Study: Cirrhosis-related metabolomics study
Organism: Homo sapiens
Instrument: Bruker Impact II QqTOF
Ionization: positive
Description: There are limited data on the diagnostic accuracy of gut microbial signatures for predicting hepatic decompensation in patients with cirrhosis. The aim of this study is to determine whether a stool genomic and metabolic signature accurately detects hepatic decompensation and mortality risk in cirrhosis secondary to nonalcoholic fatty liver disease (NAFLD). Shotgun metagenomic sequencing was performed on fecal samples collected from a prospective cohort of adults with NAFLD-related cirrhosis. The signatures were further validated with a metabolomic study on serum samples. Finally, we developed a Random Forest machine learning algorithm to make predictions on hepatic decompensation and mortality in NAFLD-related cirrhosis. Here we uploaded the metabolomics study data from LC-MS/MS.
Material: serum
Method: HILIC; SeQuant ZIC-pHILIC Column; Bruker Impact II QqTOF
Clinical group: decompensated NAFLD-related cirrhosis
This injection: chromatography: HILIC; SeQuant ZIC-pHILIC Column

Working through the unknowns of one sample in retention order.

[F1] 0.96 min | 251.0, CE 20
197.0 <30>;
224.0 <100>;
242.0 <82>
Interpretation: Reads as inorganic or metal-containing ion. This scan alone may not settle the call.

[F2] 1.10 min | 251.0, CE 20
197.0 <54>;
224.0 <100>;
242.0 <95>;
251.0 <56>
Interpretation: Reads as inorganic or metal-containing ion. This scan alone may not settle the call.

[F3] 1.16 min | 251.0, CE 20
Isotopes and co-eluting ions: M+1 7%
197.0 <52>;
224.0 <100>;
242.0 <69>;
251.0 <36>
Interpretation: Reads as inorganic or metal-containing ion. This scan alone may not settle the call.

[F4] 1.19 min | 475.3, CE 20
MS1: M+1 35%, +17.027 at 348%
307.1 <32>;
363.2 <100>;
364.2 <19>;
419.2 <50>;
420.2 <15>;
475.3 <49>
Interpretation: The ion is C28H44O4P+. This scan alone may not settle the call.

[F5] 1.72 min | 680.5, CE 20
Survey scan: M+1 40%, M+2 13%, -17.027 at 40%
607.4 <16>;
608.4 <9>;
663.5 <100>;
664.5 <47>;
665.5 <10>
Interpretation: Ion formula probably C42H67NO4P+. This ion alone may not settle the call.

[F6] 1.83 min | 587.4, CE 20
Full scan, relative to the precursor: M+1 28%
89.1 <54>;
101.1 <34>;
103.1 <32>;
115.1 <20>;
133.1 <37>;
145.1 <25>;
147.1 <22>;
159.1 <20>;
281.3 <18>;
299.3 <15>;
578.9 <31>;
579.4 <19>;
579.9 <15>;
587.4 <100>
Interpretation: Reads as multiply charged ion. This ion alone may not settle the call.

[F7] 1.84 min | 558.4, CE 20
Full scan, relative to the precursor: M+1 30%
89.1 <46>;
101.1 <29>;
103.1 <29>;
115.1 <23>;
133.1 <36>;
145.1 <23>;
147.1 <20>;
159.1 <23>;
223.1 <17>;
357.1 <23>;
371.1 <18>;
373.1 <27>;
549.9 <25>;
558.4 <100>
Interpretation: Reads as multiply charged ion. This ion alone may not settle the call.

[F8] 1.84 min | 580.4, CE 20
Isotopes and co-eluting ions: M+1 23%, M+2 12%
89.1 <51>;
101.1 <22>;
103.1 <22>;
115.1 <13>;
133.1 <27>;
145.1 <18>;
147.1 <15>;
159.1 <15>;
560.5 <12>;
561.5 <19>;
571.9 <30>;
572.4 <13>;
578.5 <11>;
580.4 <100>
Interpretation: Reads as multiply charged ion. This ion alone may not settle the call.

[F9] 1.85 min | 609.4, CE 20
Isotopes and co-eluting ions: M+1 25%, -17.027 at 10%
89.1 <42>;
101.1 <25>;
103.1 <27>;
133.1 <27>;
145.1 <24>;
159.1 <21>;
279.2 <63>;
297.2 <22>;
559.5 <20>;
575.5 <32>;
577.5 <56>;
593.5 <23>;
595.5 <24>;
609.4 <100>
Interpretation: Reads as multiply charged ion. This ion alone may not settle the call.

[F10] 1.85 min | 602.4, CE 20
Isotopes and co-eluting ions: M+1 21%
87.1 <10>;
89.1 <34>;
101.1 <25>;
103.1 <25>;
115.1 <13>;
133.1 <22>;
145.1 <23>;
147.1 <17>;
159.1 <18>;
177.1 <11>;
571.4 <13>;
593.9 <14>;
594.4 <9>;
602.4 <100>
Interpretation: Reads as multiply charged ion. This ion alone may not settle the call.

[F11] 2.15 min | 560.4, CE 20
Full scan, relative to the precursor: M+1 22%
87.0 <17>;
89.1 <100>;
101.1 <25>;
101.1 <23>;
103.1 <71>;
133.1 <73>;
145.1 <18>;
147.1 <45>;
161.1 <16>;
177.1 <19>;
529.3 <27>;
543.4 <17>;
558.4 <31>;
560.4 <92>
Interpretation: The ion is C26H58NO11+. This scan alone may not settle the call.

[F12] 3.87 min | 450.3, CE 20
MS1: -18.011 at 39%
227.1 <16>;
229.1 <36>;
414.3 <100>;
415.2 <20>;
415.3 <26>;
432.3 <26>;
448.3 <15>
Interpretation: The ion is C26H44NO5+. This scan alone may not settle the call.

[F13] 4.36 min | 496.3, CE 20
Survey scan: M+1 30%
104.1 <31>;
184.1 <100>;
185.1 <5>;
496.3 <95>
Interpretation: Ion formula probably C24H50NO9+. The call may need more than this one scan.

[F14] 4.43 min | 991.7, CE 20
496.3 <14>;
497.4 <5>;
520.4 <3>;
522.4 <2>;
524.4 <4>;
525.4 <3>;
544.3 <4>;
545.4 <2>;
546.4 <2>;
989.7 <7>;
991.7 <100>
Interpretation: The ion is C48H101N2O14P2+. This scan alone may not settle the call.

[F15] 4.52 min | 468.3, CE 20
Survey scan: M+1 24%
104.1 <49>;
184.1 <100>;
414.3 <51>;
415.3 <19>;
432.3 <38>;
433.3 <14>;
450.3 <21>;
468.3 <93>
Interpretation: Ion formula probably C26H44NO6+. The selected precursor is its M+2 isotope peak.

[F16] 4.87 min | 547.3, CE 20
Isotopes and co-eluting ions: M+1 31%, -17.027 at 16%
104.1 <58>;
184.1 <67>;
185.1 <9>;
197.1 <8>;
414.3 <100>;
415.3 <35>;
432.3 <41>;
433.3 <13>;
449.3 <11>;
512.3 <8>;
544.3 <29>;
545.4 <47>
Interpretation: Ion formula probably C28H43N4O7+. The call may need more than this one scan.

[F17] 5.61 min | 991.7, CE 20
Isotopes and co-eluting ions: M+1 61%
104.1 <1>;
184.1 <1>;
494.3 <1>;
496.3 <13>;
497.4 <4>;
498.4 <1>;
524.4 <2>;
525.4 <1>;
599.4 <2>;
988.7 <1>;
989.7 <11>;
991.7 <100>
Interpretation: The ion is C48H101N2O14P2+. This scan alone may not settle the call.

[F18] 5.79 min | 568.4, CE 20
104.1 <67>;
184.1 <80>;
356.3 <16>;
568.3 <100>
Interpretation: The ion is C30H50NO9+. This scan alone may not settle the call.

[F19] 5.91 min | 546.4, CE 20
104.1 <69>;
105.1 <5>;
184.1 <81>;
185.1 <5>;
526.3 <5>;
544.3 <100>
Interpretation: The ion is C26H54NNaO7P+. This ion alone may not settle the call.

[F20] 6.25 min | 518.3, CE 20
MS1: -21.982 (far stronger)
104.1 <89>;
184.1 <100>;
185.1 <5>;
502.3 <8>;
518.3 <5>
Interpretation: Ion formula probably C23H52NO9S+. The call may need more than this one scan.

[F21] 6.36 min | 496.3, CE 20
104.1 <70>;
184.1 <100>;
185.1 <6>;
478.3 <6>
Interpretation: Ion formula probably C24H51NO7P+. This scan alone may not settle the call.

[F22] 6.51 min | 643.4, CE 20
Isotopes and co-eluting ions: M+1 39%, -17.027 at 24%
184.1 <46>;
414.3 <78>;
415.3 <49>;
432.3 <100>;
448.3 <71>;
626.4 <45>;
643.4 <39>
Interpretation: C32H55N2O11+; most likely C32H51NO11 as [M+NH4]+. No structure assigned. Likely class: Steroids and steroid derivatives. This scan alone may not settle the call.
Chance of each structure for C32H51NO11 [M+NH4]+: 40% Glycochenodeoxycholic acid 3-glucuronide, CC(CCC(=O)NCC(=O)O)C1CCC2C3C(O)CC4CC(OC5OC(C(=O)O)C(O)C(O)C5O)CCC4(C)C3CCC12C; 3% CC(CCC(=O)NCC(=O)O)C1CCC2C3CCC4CC(OC5OC(C(=O)O)C(O)C(O)C5O)CCC4(C)C3CC(O)C12C (in silico); 57% none of these

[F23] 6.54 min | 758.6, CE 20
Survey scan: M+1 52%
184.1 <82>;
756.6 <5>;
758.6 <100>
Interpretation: The ion is C42H81NO8P+. This scan alone may not settle the call.

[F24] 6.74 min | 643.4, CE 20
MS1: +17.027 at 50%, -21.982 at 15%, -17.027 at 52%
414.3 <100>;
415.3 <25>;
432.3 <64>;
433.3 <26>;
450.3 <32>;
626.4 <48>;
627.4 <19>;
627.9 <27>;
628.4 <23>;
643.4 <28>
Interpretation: C32H55N2O11+; most likely C32H51NO11 as [M+NH4]+. No structure assigned. Likely class: Steroids and steroid derivatives. This scan alone may not settle the call.
Chance of each structure for C32H51NO11 [M+NH4]+: 40% Glycochenodeoxycholic acid 3-glucuronide, CC(CCC(=O)NCC(=O)O)C1CCC2C3C(O)CC4CC(OC5OC(C(=O)O)C(O)C(O)C5O)CCC4(C)C3CCC12C; 3% CC(CCC(=O)NCC(=O)O)C1CCC2C3CCC4CC(OC5OC(C(=O)O)C(O)C(O)C5O)CCC4(C)C3CC(O)C12C (in silico); 57% none of these

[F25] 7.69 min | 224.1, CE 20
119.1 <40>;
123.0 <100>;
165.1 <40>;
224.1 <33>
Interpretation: Ion formula probably C9H19N3NaO2+. This ion alone may not settle the call.

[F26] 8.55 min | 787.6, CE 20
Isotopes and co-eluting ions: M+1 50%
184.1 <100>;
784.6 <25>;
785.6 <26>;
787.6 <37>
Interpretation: Ion formula probably C44H85NO8P+. The selected precursor is its M+1 isotope peak.

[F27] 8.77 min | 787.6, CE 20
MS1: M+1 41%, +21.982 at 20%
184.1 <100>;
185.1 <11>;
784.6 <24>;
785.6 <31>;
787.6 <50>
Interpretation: Ion formula probably C44H85NO8P+. The selected precursor is its M+1 isotope peak.

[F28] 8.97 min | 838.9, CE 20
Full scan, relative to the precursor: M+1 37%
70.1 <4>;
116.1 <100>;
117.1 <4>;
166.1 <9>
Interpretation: Reads as multiply charged ion. This ion alone may not settle the call.

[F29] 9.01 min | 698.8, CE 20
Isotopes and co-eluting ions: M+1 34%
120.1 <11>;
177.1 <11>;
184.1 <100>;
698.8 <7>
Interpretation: Reads as multiply charged ion. This ion alone may not settle the call.
